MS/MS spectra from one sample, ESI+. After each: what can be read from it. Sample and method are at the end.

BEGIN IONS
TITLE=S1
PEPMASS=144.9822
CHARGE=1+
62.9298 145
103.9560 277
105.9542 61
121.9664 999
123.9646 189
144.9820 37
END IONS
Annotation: Reads as inorganic or metal-containing ion. Retention 5.7 min.

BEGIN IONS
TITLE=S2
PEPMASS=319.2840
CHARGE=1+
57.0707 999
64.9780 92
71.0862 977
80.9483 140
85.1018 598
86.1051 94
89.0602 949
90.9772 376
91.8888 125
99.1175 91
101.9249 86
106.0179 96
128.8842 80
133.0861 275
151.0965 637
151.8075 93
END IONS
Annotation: Likely Triethylene Glycol Monododecyl Ether, CCCCCCCCCCCCOCCOCCOCCO or a close isomer (C18H38O4, [M+H]+). Likely class: Organooxygen compounds. Retention 5.7 min.
Peak formulas, by exact mass: 57.0707: C4H9+ | 71.0862: C5H11+ | 85.1018: C6H13+ | 99.1175: C7H15+ | 151.0965: C6H15O4+
Possible structures for C18H38O4 [M+H]+ (probability): Triethylene Glycol Monododecyl Ether, CCCCCCCCCCCCOCCOCCOCCO (0.75) | other (0.25)

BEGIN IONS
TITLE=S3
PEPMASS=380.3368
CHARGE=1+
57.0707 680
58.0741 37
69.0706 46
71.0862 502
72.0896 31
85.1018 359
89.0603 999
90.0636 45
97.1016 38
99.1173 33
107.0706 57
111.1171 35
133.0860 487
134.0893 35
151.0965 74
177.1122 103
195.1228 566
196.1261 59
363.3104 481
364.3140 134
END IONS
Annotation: Likely 3,6,9,12-Tetraoxatetracosan-1-ol, CCCCCCCCCCCCOCCOCCOCCOCCO or a close isomer (C20H42O5, [M+NH4]+). Likely class: Organooxygen compounds. Retention 5.7 min.
Peak formulas, by exact mass: 57.0707: C4H9+ | 69.0706: C5H9+ | 71.0862: C5H11+ | 85.1018: C6H13+ | 107.0706: C4H11O3+ | 151.0965: C6H15O4+ | 195.1228: C8H19O5+
Possible structures for C20H42O5 [M+NH4]+ (probability): 3,6,9,12-Tetraoxatetracosan-1-ol, CCCCCCCCCCCCOCCOCCOCCOCCO (0.79) | 2-[2-[2-[2-(5-methylundecoxy)ethoxy]ethoxy]ethoxy]ethanol, CCCCCCC(C)CCCCOCCOCCOCCOCCO (0.05) | other (0.16)

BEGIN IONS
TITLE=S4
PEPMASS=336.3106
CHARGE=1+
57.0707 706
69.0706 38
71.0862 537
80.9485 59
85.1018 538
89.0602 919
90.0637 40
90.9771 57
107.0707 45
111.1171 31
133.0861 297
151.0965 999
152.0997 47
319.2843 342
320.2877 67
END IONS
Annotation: Likely Triethylene Glycol Monododecyl Ether, CCCCCCCCCCCCOCCOCCOCCO or a close isomer (C18H38O4, [M+NH4]+). Likely class: Organooxygen compounds. Retention 5.8 min.
Peak formulas, by exact mass: 57.0707: C4H9+ | 71.0862: C5H11+ | 85.1018: C6H13+ | 107.0707: C4H11O3+ | 151.0965: C6H15O4+
Possible structures for C18H38O4 [M+NH4]+ (probability): Triethylene Glycol Monododecyl Ether, CCCCCCCCCCCCOCCOCCOCCO (0.78) | 2-[2-[2-(10-methylundecoxy)ethoxy]ethoxy]ethanol, CC(C)CCCCCCCCCOCCOCCOCCO (0.03) | other (0.19)

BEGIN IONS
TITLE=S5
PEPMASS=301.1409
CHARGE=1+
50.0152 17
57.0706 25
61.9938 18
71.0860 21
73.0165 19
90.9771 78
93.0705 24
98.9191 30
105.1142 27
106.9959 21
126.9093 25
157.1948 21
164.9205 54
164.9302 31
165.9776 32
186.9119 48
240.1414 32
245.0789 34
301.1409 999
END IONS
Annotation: Ion formula probably C16H22NaO4+. This scan alone may not settle the call. Retention 5.8 min.

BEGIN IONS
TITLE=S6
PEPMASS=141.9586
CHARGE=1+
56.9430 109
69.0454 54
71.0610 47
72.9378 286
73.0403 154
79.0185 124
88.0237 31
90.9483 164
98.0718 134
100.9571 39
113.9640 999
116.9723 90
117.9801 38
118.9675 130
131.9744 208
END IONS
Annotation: Reads as inorganic or metal-containing ion. Retention 5.8 min.

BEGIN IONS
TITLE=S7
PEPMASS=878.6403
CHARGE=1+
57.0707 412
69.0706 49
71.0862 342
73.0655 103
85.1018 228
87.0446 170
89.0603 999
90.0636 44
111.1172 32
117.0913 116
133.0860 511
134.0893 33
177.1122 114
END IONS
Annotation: Tentatively CCCCCCCCCCCCCOCCOCCOCCOCCOCCOCCOCCOCCOCCOCCOCCOCCOCCOCCOCCO or a related isomer (C43H88O16, [M+NH4]+). Likely class: Organooxygen compounds. Retention 5.8 min.
Peak formulas, by exact mass: 57.0707: C4H9+ | 69.0706: C5H9+ | 71.0862: C5H11+ | 73.0655: C4H9O+ | 85.1018: C6H13+ | 87.0446: C4H7O2+ | 89.0603: C4H9O2+ | 117.0913: C6H13O2+ | 133.0860: C6H13O3+ | 177.1122: C8H17O4+
Possible structures for C43H88O16 [M+NH4]+ (probability): CCCCCCCCCCCCCOCCOCCOCCOCCOCCOCCOCCOCCOCCOCCOCCOCCOCCOCCOCCO (0.28) | CC(C)CCCCCCCCCCOCCOCCOCCOCCOCCOCCOCCOCCOCCOCCOCCOCCOCCOCCOCCO (0.07) | other (0.65)

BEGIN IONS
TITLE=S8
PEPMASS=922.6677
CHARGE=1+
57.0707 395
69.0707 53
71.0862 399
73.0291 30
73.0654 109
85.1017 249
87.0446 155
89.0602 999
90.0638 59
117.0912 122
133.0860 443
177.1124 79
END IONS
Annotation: Tentatively CCCCCCCCCCCCCOCCOCCOCCOCCOCCOCCOCCOCCOCCOCCOCCOCCOCCOCCOCCOCCO or a related isomer (C45H92O17, [M+NH4]+). Retention 5.8 min.
Peak formulas, by exact mass: 57.0707: C4H9+ | 69.0707: C5H9+ | 71.0862: C5H11+ | 73.0654: C4H9O+ | 85.1017: C6H13+ | 87.0446: C4H7O2+ | 89.0602: C4H9O2+ | 117.0912: C6H13O2+ | 133.0860: C6H13O3+ | 177.1124: C8H17O4+
Possible structures for C45H92O17 [M+NH4]+ (probability): CCCCCCCCCCCCCOCCOCCOCCOCCOCCOCCOCCOCCOCCOCCOCCOCCOCCOCCOCCOCCO (0.33) | CC(C)CCCCCCCCCCOCCOCCOCCOCCOCCOCCOCCOCCOCCOCCOCCOCCOCCOCCOCCOCCO (0.09) | other (0.58)

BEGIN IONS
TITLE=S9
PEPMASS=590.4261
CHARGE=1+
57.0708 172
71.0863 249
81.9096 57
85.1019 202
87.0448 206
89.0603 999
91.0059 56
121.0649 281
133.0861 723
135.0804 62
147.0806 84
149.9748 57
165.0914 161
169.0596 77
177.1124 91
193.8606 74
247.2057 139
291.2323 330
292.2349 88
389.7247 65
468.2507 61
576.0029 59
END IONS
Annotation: Tentatively CCCCCCCCCc1ccc(OCCOCCOCCOCCOCCOCCOCCOCCO)cc1 or a related isomer (C31H56O9, [M+NH4]+). Likely class: Phenol ethers. Retention 5.8 min.
Peak formulas, by exact mass: 57.0708: C4H9+ | 71.0863: C5H11+ | 85.1019: C6H13+ | 87.0448: C4H7O2+ | 121.0649: C8H9O+ | 135.0804: C9H11O+ | 147.0806: C10H11O+ | 165.0914: C10H13O2+ | 247.2057: C17H27O+ | 291.2323: C19H31O2+
Possible structures for C31H56O9 [M+NH4]+ (probability): CCCCCCCCCc1ccc(OCCOCCOCCOCCOCCOCCOCCOCCO)cc1 (0.42) | CCCCCCC(C)(C)c1ccc(OCCOCCOCCOCCOCCOCCOCCOCCO)cc1 (0.07) | CCC(C)CCC(CC)c1ccc(OCCOCCOCCOCCOCCOCCOCCOCCO)cc1 (0.03) | other (0.48)

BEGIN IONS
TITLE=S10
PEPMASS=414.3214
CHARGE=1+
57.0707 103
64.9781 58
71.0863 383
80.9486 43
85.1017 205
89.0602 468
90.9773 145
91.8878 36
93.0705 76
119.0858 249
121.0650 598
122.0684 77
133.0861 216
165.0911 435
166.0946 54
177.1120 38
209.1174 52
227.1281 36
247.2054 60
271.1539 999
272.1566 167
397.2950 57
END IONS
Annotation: Tentatively nonoxynol 4, CCCCCCCCCc1ccc(OCCOCCOCCOCCO)cc1 or a related isomer (C23H40O5, [M+NH4]+). Retention 5.9 min.
Peak formulas, by exact mass: 57.0707: C4H9+ | 71.0863: C5H11+ | 85.1017: C6H13+ | 93.0705: C7H9+ | 119.0858: C9H11+ | 121.0650: C8H9O+ | 165.0911: C10H13O2+ | 209.1174: C12H17O3+ | 271.1539: C14H23O5+ | 397.2950: C23H41O5+ (loss of NH3)
Possible structures for C23H40O5 [M+NH4]+ (probability): CCCCCCC(C)(C)c1ccc(OCCOCCOCCOCCO)cc1 (0.30) | nonoxynol 4, CCCCCCCCCc1ccc(OCCOCCOCCOCCO)cc1 (0.19) | other (0.51)

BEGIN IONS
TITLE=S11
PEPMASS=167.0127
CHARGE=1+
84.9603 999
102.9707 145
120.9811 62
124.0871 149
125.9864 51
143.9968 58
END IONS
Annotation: Likely calcium adduct ion: CaC5H7N2O2+. Retention 5.9 min.

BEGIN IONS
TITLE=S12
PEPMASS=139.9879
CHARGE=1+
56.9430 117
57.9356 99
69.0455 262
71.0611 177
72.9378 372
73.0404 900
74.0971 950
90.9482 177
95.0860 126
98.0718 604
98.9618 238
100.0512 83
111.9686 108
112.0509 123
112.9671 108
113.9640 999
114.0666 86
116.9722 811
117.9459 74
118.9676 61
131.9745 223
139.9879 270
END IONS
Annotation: Reads as inorganic or metal-containing ion. This scan alone may not settle the call. Retention 5.9 min.

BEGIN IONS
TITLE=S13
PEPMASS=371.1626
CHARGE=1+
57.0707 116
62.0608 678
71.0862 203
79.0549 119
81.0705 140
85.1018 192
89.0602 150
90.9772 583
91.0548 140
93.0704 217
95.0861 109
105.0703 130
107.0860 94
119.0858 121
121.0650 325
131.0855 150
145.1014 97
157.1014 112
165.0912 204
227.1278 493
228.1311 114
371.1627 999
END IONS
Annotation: Reads as metal adduct ion. This scan alone may not settle the call. Retention 5.9 min.

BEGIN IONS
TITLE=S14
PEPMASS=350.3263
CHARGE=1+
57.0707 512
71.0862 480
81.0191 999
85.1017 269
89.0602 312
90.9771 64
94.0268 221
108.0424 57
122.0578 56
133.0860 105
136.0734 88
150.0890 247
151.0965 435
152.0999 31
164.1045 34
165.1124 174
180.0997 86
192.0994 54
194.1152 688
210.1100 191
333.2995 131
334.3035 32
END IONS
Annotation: Tentatively 2-[2-(2-tridecoxyethoxy)ethoxy]ethanol, CCCCCCCCCCCCCOCCOCCOCCO or a related isomer (C19H40O4, [M+NH4]+). Likely class: Organooxygen compounds. Retention 5.9 min.
Peak formulas, by exact mass: 57.0707: C4H9+ | 71.0862: C5H11+ | 81.0191: CH5O4+ | 85.1017: C6H13+ | 151.0965: C6H15O4+ | 165.1124: C7H17O4+
Possible structures for C19H40O4 [M+NH4]+ (probability): 2-[2-(2-tridecoxyethoxy)ethoxy]ethanol, CCCCCCCCCCCCCOCCOCCOCCO (0.29) | 2-[2-[2-(11-methyldodecoxy)ethoxy]ethoxy]ethanol, CC(C)CCCCCCCCCCOCCOCCOCCO (0.06) | other (0.65)

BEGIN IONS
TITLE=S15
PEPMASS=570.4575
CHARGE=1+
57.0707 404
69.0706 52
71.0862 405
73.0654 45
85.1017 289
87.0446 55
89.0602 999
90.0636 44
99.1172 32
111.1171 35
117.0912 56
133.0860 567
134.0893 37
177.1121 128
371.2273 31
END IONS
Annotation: Tentatively CCCCCCCCCCCCCOCCOCCOCCOCCOCCOCCOCCOCCO or a related isomer (C29H60O9, [M+NH4]+). Likely class: Organooxygen compounds. Retention 5.9 min.
Peak formulas, by exact mass: 57.0707: C4H9+ | 69.0706: C5H9+ | 71.0862: C5H11+ | 73.0654: C4H9O+ | 85.1017: C6H13+ | 87.0446: C4H7O2+ | 89.0602: C4H9O2+ | 117.0912: C6H13O2+ | 133.0860: C6H13O3+ | 177.1121: C8H17O4+
Possible structures for C29H60O9 [M+NH4]+ (probability): CCCCCCCCCCCCCOCCOCCOCCOCCOCCOCCOCCOCCO (0.41) | CC(C)CCCCCCCCCCOCCOCCOCCOCCOCCOCCOCCOCCO (0.10) | other (0.49)

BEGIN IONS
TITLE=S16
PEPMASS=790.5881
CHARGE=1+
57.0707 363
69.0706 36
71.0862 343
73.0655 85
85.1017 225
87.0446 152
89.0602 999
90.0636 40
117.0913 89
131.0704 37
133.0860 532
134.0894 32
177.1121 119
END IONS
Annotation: Likely formula C39H80O14 ([M+NH4]+, ion C39H84NO14+). Retention 6.0 min.
Peak formulas, by exact mass: 57.0707: C4H9+ | 71.0862: C5H11+ | 73.0655: C4H9O+ | 85.1017: C6H13+ | 87.0446: C4H7O2+ | 89.0602: C4H9O2+ | 117.0913: C6H13O2+ | 133.0860: C6H13O3+ | 177.1121: C8H17O4+
Possible structures for C39H80O14 [M+NH4]+ (probability): CCCCCCCCCCCCCOCCOCCOCCOCCOCCOCCOCCOCCOCCOCCOCCOCCOCCO (0.26) | CC(C)CCCCCCCCCCOCCOCCOCCOCCOCCOCCOCCOCCOCCOCCOCCOCCOCCO (0.05) | other (0.69)

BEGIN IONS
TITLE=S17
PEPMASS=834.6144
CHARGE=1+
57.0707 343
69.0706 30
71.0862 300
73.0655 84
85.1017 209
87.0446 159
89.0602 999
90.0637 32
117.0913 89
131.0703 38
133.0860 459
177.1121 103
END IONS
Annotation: Likely formula C41H84O15 ([M+NH4]+, ion C41H88NO15+). Likely class: Organooxygen compounds. Retention 6.0 min.
Peak formulas, by exact mass: 57.0707: C4H9+ | 71.0862: C5H11+ | 73.0655: C4H9O+ | 85.1017: C6H13+ | 87.0446: C4H7O2+ | 89.0602: C4H9O2+ | 117.0913: C6H13O2+ | 133.0860: C6H13O3+ | 177.1121: C8H17O4+
Possible structures for C41H84O15 [M+NH4]+ (probability): CCCCCCCCCCCCCOCCOCCOCCOCCOCCOCCOCCOCCOCCOCCOCCOCCOCCOCCO (0.28) | CC(C)CCCCCCCCCCOCCOCCOCCOCCOCCOCCOCCOCCOCCOCCOCCOCCOCCOCCO (0.06) | other (0.66)

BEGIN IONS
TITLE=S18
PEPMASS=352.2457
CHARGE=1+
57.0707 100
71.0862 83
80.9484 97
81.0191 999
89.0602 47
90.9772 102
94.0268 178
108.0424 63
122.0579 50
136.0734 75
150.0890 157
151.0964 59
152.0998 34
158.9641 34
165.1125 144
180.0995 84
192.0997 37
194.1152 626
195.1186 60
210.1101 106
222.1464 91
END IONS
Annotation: Likely formula C18H35NO4 ([M+Na]+, ion C18H35NNaO4+). Retention 6.0 min.
Peak formulas, by exact mass: 57.0707: C4H9+ | 71.0862: C5H11+ | 81.0191: CH5O4+ | 94.0268: C3H5NNaO+ | 108.0424: C4H7NNaO+ | 122.0579: C5H9NNaO+ | 136.0734: C6H11NNaO+ | 150.0890: C7H13NNaO+ | 151.0964: C6H15O4+ | 165.1125: C7H17O4+ | 180.0995: C8H15NNaO2+ | 194.1152: C9H17NNaO2+ | 210.1101: C9H17NNaO3+ | 222.1464: C11H21NNaO2+
Possible structures for C18H35NO4 [M+Na]+ (probability): CCCCCCCCC1OOC(CCCCCCCC(N)=O)O1 (in silico) (0.19) | other (0.81)

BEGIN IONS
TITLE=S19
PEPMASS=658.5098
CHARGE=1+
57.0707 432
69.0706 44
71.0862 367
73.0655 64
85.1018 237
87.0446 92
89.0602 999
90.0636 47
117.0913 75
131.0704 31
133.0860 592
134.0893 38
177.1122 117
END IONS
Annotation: Tentatively C13-Alcohol-10-ethoxylate, CCCCCCCCCCCCCOCCOCCOCCOCCOCCOCCOCCOCCOCCOCCO or a related isomer (C33H68O11, [M+NH4]+). Retention 6.0 min.
Peak formulas, by exact mass: 57.0707: C4H9+ | 69.0706: C5H9+ | 71.0862: C5H11+ | 73.0655: C4H9O+ | 85.1018: C6H13+ | 87.0446: C4H7O2+ | 89.0602: C4H9O2+ | 117.0913: C6H13O2+ | 133.0860: C6H13O3+ | 177.1122: C8H17O4+
Possible structures for C33H68O11 [M+NH4]+ (probability): C13-Alcohol-10-ethoxylate, CCCCCCCCCCCCCOCCOCCOCCOCCOCCOCCOCCOCCOCCOCCO (0.38) | CC(C)CCCCCCCCCCOCCOCCOCCOCCOCCOCCOCCOCCOCCOCCO (0.04) | other (0.58)

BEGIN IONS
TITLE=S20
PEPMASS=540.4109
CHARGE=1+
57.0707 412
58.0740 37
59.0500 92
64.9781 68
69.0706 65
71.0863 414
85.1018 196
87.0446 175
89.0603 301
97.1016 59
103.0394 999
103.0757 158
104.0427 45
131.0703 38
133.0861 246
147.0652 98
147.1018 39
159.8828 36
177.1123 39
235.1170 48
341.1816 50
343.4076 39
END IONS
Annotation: Tentatively CCCCCCCCCCCCCOCCOCCOCCOCCOCCOCCOCC(=O)O or a related isomer (C27H54O9, [M+NH4]+). Likely class: Carboxylic acids and derivatives. Retention 6.0 min.
Peak formulas, by exact mass: 57.0707: C4H9+ | 59.0500: C3H7O+ | 69.0706: C5H9+ | 71.0863: C5H11+ | 85.1018: C6H13+ | 87.0446: C4H7O2+ | 89.0603: C4H9O2+ | 97.1016: C7H13+ | 103.0394: C4H7O3+ | 103.0757: C5H11O2+ | 133.0861: C6H13O3+ | 147.0652: C6H11O4+ | 341.1816: C14H29O9+
Possible structures for C27H54O9 [M+NH4]+ (probability): CCCCCCCCCCCCCOCCOCCOCCOCCOCCOCCOCC(=O)O (0.66) | other (0.34)

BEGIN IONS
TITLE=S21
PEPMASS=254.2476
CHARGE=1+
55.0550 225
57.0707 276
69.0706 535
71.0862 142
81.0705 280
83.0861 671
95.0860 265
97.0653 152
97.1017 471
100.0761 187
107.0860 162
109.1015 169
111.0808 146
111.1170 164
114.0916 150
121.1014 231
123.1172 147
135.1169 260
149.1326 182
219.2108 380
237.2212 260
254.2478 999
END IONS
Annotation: Likely formula C16H31NO ([M+H]+, ion C16H32NO+). Likely class: Fatty Acyls. Retention 6.0 min.
Peak formulas, by exact mass: 55.0550: C4H7+ | 57.0707: C4H9+ | 69.0706: C5H9+ | 71.0862: C5H11+ | 81.0705: C6H9+ | 83.0861: C6H11+ | 95.0860: C7H11+ | 97.0653: C6H9O+ | 97.1017: C7H13+ | 100.0761: C5H10NO+ | 107.0860: C8H11+ | 109.1015: C8H13+ | 111.0808: C7H11O+ | 111.1170: C8H15+ | 114.0916: C6H12NO+ | 121.1014: C9H13+ | 123.1172: C9H15+ | 135.1169: C10H15+ | 219.2108: C16H27+ (loss of H2O + NH3) | 237.2212: C16H29O+ (loss of NH3) | 254.2478: precursor

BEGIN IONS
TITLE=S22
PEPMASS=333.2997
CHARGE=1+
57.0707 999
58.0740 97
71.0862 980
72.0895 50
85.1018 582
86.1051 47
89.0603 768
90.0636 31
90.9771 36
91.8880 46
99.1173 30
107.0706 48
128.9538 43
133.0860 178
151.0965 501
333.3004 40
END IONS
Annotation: Tentatively 2-[2-(2-tridecoxyethoxy)ethoxy]ethanol, CCCCCCCCCCCCCOCCOCCOCCO or a related isomer (C19H40O4, [M+H]+). Retention 6.0 min.
Peak formulas, by exact mass: 57.0707: C4H9+ | 71.0862: C5H11+ | 85.1018: C6H13+ | 107.0706: C4H11O3+ | 151.0965: C6H15O4+ | 333.3004: precursor
Possible structures for C19H40O4 [M+H]+ (probability): 2-[2-(2-tridecoxyethoxy)ethoxy]ethanol, CCCCCCCCCCCCCOCCOCCOCCO (0.64) | 2-[2-[2-(11-methyldodecoxy)ethoxy]ethoxy]ethanol, CC(C)CCCCCCCCCCOCCOCCOCCO (0.04) | other (0.32)

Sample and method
Species named by the depositors: Homo sapiens
Mass spectrometer: Q Exactive
Study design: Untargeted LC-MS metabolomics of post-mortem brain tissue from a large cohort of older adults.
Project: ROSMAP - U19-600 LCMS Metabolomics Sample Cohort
